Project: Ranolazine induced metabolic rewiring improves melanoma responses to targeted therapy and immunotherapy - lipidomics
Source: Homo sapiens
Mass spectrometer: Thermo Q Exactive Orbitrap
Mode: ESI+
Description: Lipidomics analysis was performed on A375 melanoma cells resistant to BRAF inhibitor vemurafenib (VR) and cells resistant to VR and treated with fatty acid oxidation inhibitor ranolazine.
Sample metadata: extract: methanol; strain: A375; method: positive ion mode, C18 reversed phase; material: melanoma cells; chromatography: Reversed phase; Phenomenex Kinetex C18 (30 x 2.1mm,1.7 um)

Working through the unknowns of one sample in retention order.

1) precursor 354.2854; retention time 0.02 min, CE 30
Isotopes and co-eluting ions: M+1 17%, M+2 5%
59.0501 24 C3H7O+
103.0758 100 C5H11O2+
128.8512 11
191.9200 14
Best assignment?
Ion formula probably C17H40NO6+. A better scan would help confirm this.
Ranked candidates for C17H36O6 [M+NH4]+: CCCCCCOCCOCCOCCOCCOCCOC 0.14; not listed 0.86

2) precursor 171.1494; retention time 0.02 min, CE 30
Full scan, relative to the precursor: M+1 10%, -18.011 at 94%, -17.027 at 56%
72.0417 6
72.0452 42 C3H6NO+
83.0863 17 C6H11+
89.0717 82 C3H9N2O+
111.0813 9 C7H11O+
125.0967 13 C8H13O+
171.1496 100 C9H19N2O+ (precursor)
Which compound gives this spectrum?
Tentatively 3-Cyclohexyl-1,1-dimethylurea, CN(C)C(=O)NC1CCCCC1 (C9H18N2O, [M+H]+).
Ranked candidates for C9H18N2O [M+H]+: 3-Cyclohexyl-1,1-dimethylurea, CN(C)C(=O)NC1CCCCC1 0.59; not listed 0.41

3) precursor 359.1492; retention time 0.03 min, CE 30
57.0708 24 C4H9+
59.0613 17
69.0346 10 C4H5O+
85.1017 16 C6H13+
91.0549 100 C7H7+
95.0863 15 C7H11+
Best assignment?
Ion formula probably C20H23O6+. The spectrum may be mixed.
Ranked candidates for C20H22O6 [M+H]+: OCC(O)C1OC(c2ccccc2)OC2COC(c3ccccc3)OC21 0.10; OC1C(OCc2ccccc2)OC2COC(c3ccccc3)OC2C1O 0.07; not listed 0.83

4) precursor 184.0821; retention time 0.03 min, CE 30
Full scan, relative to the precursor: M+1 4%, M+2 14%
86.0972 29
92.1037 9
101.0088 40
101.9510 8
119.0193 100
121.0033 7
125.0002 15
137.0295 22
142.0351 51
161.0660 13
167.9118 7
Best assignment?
Mass differences fit C3H6 to 142.0351. No confident formula. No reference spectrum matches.

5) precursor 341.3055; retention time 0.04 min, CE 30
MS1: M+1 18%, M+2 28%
57.0347 38 C3H5O+
57.0709 73 C4H9+
71.0863 73 C5H11+
91.0554 58 C7H7+
95.0863 45 C7H11+
341.3066 100 C21H41O3+ (precursor)
What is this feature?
Composition C21H41O3+; not identified further.

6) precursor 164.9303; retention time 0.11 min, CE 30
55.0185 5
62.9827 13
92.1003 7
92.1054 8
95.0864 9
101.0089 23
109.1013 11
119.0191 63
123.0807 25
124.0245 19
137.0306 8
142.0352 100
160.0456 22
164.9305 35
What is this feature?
No confident formula. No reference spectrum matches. The spectrum may be mixed.

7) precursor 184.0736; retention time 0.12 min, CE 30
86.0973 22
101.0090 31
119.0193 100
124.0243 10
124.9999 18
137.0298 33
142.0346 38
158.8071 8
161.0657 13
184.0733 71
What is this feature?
Composition C5H15NO4P+; not identified further. A better scan would help confirm this. Much of the strong signal is not assigned to this ion. The spectrum may be mixed.

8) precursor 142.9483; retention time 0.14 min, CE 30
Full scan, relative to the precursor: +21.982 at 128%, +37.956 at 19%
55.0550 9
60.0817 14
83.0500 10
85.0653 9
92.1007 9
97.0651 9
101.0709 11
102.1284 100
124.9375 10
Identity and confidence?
Mass differences fit H2O to 124.9375. No confident formula. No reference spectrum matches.

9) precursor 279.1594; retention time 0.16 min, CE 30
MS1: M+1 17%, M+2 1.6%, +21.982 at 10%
57.0708 20 C4H9+
70.9369 3
106.9573 3
149.0235 100 C8H5O3+
Which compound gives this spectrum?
Tentatively Diisobutyl phthalate, CC(C)COC(=O)c1ccccc1C(=O)OCC(C)C or a related isomer (C16H22O4, [M+H]+).
Ranked candidates for C16H22O4 [M+H]+: Dibutyl phthalate, CCCCOC(=O)c1ccccc1C(=O)OCCCC 0.30; Diisobutyl phthalate, CC(C)COC(=O)c1ccccc1C(=O)OCC(C)C 0.16; MEHP, CCCCC(CC)COC(=O)c1ccccc1C(=O)O 0.06; Octyl hydrogen phthalate, CCCCCCCCOC(=O)c1ccccc1C(=O)O 0.03; not listed 0.45

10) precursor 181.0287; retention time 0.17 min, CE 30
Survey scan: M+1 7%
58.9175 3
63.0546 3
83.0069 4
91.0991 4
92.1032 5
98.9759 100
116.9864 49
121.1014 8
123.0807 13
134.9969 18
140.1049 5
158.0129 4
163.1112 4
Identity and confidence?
Reads as inorganic or metal-containing ion.

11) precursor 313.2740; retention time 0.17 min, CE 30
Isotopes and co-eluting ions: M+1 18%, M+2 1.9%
57.0708 100 C4H9+
71.0864 62 C5H11+
81.0711 54 C6H9+
85.1023 71 C6H13+
92.1054 69
95.0865 55 C7H11+
139.0383 53
313.2746 88 C19H37O3+ (precursor)
Which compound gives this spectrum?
Composition C19H37O3+; not identified further.

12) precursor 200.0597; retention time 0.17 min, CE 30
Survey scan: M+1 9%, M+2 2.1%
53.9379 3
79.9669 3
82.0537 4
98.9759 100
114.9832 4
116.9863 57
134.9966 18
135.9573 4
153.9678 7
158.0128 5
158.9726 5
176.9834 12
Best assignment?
Likely calcium adduct ion: CaC7H14NO3+.

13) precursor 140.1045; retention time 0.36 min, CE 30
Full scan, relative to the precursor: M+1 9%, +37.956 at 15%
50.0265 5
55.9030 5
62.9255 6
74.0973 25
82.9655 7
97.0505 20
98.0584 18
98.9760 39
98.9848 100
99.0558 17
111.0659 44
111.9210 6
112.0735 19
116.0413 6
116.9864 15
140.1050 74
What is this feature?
Mass differences fit C2H4 to 112.0735, C3H6 to 98.0584. Fragments with one fitting formula: 74.0973 C4H12N+. No confident formula. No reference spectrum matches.

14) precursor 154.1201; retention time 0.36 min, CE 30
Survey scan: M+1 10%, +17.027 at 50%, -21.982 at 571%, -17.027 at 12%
58.0614 9
86.0694 11
89.9399 10
92.1028 32
111.0659 77
112.0740 40 C4H11NNaO+
116.8825 12
125.0815 47
129.9840 12
136.0488 14
140.9801 12
145.9883 11
154.1208 100 C7H17NNaO+ (precursor)
Which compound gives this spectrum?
Ion formula probably C7H17NNaO+. A better scan would help confirm this.
Ranked candidates for C7H17NO [M+Na]+: N,N-diethylpropan-2-amine oxide, CC[N+]([O-])(CC)C(C)C 0.18; N,N-diethylpropan-1-amine oxide, CCC[N+]([O-])(CC)CC (in silico) 0.05; not listed 0.77

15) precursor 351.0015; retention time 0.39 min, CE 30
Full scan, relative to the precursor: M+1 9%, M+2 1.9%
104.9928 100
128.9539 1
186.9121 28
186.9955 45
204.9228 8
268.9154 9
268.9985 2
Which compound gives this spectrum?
Likely salt cluster ion: C8H12O8Na5+.

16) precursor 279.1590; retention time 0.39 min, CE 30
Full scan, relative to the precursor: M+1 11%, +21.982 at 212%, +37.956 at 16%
57.0709 23 C4H9+
80.9483 10
92.1020 14
149.0235 100 C8H5O3+
180.9044 11
186.9577 4
260.0937 4
279.1581 6 C16H23O4+ (precursor)
Annotation?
C16H23O4+; most likely C16H22O4 as [M+H]+. No structure assigned.
Ranked candidates for C16H22O4 [M+H]+: Dibutyl phthalate, CCCCOC(=O)c1ccccc1C(=O)OCCCC 0.30; Diisobutyl phthalate, CC(C)COC(=O)c1ccccc1C(=O)OCC(C)C 0.14; Dibutyl terephthalate, CCCCOC(=O)c1ccc(C(=O)OCCCC)cc1 0.03; not listed 0.53

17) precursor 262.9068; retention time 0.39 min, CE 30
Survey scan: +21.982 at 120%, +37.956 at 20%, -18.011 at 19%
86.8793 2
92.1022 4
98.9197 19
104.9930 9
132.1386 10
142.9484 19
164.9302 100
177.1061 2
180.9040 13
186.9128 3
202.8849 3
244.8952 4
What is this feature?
Reads as inorganic or metal-containing ion.

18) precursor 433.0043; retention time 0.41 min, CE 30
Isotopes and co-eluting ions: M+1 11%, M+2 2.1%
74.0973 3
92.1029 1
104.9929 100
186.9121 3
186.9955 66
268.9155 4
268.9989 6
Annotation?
Likely salt cluster ion: C10H15O10Na6+.

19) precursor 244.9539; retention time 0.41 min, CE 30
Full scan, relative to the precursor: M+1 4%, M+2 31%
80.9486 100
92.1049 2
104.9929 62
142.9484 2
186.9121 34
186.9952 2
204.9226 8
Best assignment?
Reads as inorganic or metal-containing ion.
